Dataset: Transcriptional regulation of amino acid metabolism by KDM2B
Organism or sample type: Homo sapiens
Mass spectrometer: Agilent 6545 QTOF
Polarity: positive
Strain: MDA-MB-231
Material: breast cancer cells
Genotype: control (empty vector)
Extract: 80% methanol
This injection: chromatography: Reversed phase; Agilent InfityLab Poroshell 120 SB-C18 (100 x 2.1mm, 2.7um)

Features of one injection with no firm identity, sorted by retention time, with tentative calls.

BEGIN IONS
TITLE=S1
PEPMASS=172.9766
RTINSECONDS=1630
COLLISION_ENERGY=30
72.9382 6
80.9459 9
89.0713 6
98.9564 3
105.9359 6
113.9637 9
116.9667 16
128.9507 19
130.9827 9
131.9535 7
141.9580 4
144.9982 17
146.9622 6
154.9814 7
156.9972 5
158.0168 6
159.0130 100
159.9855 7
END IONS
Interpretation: Reads as inorganic or metal-containing ion.

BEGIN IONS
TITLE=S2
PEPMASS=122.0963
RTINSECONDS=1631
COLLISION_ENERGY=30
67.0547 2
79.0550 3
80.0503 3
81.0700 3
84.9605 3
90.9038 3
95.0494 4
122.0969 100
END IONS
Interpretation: Precursor loses C3H6 to 80.0503. The ion is C8H12N+.

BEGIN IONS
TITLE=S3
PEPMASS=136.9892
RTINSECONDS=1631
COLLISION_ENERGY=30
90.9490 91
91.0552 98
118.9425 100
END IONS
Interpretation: Reads as inorganic or metal-containing ion.

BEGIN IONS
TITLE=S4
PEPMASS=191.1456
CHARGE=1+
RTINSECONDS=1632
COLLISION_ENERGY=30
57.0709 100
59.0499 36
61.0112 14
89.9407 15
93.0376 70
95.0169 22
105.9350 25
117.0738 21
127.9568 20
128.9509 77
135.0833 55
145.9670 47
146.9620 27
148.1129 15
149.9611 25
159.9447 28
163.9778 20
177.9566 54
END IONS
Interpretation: Precursor loses C4H8 to 135.0833. Fragments with one fitting formula: 59.0499 C3H7O+.

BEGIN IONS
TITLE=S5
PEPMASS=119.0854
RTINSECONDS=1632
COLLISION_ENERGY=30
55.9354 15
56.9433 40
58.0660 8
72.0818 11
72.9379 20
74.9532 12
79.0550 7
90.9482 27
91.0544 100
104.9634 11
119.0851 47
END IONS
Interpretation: Precursor loses C2H4 to 91.0544. The ion is C9H11+. May be an in-source fragment. The spectrum may be mixed.

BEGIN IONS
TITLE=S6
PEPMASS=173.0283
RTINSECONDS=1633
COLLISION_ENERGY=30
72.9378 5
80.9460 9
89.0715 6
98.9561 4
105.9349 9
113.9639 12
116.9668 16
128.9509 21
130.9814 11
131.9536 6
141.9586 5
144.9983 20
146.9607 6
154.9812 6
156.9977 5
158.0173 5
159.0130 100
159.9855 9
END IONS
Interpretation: Reads as inorganic or metal-containing ion.

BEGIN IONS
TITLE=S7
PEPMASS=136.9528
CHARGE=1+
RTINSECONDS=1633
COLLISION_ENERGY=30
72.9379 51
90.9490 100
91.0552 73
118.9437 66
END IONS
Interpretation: Reads as inorganic or metal-containing ion.

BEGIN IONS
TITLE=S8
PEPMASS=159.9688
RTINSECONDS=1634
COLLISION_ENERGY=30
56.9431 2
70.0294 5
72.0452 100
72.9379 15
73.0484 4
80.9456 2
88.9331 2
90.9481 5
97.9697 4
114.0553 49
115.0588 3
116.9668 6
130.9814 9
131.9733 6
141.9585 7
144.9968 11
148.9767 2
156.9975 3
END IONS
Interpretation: Reads as inorganic or metal-containing ion. This scan alone may not settle the call.

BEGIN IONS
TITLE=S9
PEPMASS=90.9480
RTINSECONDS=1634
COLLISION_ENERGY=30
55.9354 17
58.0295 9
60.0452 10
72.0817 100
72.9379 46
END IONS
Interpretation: Precursor loses H2O to 72.9379.

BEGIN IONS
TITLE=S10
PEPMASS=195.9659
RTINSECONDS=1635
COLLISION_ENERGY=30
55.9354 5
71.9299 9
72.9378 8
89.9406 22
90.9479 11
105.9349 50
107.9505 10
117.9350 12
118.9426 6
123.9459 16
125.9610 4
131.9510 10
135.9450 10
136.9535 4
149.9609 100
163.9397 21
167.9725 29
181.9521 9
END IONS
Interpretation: Reads as inorganic or metal-containing ion.

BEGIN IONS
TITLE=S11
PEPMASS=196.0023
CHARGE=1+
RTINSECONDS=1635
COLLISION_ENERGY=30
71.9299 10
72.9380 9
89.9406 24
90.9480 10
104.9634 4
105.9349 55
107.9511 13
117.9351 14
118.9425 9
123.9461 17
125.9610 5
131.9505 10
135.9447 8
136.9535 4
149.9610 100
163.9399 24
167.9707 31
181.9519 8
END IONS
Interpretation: Reads as inorganic or metal-containing ion.

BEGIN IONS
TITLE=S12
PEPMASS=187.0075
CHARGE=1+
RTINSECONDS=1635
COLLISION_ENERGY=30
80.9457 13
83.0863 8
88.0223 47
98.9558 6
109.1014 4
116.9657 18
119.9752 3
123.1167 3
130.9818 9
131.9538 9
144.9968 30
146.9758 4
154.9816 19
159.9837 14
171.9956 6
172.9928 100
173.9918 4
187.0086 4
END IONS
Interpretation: Precursor loses CH4O to 154.9816, C2H2O to 144.9968.

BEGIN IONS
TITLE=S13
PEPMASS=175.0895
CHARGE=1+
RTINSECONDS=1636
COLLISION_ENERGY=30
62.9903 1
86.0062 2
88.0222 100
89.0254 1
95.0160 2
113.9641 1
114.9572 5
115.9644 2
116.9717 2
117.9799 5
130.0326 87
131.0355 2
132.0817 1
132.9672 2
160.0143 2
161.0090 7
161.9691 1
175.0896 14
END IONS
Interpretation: Precursor loses C2H7N to 130.0326. Likely formula C7H14N2OS ([M+H]+, ion C7H15N2OS+).
Structure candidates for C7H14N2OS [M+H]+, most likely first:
- N,N-dimethylmorpholine-4-carbothioamide, CN(C)C(=S)N1CCOCC1, p=0.36
- not listed, p=0.64

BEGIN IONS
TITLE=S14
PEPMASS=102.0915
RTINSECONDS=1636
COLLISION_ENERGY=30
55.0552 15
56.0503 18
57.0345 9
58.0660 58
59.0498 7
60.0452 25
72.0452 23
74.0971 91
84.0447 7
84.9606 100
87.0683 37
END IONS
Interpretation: Precursor loses CO to 74.0971, C3H6 to 60.0452, C2H6O to 56.0503. Best ion formula, uncertain: C5H12NO+.

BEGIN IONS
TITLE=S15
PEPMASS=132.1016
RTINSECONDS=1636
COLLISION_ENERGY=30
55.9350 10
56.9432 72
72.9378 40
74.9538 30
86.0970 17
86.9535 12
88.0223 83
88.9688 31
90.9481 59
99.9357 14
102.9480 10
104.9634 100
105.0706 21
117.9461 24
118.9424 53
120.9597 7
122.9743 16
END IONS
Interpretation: Precursor loses CH2O2 to 86.0970. The ion is C6H14NO2+. Some main peaks are unassigned, so the spectrum may be mixed.

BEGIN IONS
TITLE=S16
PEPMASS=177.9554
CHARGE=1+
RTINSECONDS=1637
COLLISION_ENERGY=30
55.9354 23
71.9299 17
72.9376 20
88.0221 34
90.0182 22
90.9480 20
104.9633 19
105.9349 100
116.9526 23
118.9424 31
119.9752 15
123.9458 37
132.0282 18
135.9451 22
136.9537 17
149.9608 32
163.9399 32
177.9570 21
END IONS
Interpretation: Reads as inorganic or metal-containing ion.

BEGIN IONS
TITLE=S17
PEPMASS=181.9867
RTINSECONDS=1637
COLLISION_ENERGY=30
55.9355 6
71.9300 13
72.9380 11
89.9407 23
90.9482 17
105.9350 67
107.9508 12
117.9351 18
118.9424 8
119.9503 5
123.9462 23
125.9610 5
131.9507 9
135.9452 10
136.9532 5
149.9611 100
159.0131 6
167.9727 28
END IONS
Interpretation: Reads as inorganic or metal-containing ion.

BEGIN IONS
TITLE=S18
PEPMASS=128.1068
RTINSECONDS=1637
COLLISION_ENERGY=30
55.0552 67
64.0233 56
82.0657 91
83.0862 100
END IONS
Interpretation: Precursor loses CH3NO to 83.0862, C2H6O to 82.0657. Likely formula C7H13NO ([M+H]+, ion C7H14NO+).
Structure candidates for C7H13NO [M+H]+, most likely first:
- N-Cyclohexylformamide, O=CNC1CCCCC1, p=0.48
- Cyclohexanecarboxamide, NC(=O)C1CCCCC1, p=0.26
- not listed, p=0.26

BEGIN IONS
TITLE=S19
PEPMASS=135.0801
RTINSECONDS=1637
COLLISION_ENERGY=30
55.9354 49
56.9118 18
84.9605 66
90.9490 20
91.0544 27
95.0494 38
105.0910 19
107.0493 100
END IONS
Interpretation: Precursor loses C2H4 to 107.0493. The ion is C9H11O+.

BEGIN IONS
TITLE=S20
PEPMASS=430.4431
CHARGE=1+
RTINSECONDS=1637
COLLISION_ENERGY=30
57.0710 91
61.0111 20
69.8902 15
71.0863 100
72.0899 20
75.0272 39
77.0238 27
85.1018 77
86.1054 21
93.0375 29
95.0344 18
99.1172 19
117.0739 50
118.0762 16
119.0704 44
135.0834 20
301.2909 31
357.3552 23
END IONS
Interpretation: Fragments with one fitting formula: 119.0704 C5H11O3+, 99.1172 C7H15+, 85.1018 C6H13+, 77.0238 C2H5O3+, 71.0863 C5H11+.

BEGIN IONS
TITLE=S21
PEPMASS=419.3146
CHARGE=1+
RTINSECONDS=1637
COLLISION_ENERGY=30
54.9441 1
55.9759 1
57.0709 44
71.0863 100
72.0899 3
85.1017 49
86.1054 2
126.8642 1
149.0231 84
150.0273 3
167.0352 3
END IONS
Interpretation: Fragments with one fitting formula: 85.1017 C6H13+, 71.0863 C5H11+.

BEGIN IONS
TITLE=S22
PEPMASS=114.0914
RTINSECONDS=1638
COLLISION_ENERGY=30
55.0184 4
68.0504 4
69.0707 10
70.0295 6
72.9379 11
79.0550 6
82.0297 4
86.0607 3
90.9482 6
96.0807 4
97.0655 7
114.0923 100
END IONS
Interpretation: Precursor loses NH3 to 97.0655, H2O + NH3 to 79.0550, CH3NO to 69.0707, C2H6O to 68.0504. The ion is C6H12NO+.

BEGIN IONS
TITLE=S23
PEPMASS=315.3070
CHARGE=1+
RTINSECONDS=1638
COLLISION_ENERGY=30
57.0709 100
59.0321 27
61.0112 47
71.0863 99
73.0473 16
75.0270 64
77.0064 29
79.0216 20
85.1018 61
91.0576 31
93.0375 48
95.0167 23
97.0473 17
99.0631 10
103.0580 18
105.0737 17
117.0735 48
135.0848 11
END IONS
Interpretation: Fragments with one fitting formula: 85.1018 C6H13+, 71.0863 C5H11+.

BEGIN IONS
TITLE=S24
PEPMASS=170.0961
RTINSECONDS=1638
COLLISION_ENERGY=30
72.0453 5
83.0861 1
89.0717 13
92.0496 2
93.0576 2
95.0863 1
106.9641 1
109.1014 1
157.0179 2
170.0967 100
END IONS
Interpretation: Precursor loses C6H6 to 92.0496. The ion is C12H12N+.

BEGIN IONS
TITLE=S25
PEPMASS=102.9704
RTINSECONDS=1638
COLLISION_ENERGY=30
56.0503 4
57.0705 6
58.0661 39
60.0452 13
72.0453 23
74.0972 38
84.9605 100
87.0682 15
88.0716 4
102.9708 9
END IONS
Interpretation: Precursor loses H2O to 84.9605.
